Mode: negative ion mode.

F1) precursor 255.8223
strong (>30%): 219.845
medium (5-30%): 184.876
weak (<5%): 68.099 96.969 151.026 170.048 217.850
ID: Likely inorganic or metal-containing ion. Retention 1.7 min. Collision energy 35.

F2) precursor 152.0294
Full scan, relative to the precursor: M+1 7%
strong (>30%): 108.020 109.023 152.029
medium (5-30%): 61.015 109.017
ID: C5H3N4O2-; most likely C5H4N4O2 as [M-H]-. No structure assigned. The selected precursor is its M+1 isotope peak. Retention 1.7 min. Collision energy 35.

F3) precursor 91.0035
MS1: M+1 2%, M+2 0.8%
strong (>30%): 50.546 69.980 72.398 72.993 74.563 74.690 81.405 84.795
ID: The ion is C2H3O4-. This scan alone may not settle the call. Much of the strong signal is not assigned to this ion. Retention 1.7 min. Collision energy 35.

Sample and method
Source: Homo sapiens
Instrument: Thermo Fusion Tribrid Orbitrap
Treatment: none (non-IBD control)
Material: colon biopsy
Clinical group: non-IBD control
Run details: factor: Control; sample source: Biopsy; chromatography: Reversed phase; ACQUITY UPLC CSH C18 (100 x 1 mm, 1.7 um)
Dataset: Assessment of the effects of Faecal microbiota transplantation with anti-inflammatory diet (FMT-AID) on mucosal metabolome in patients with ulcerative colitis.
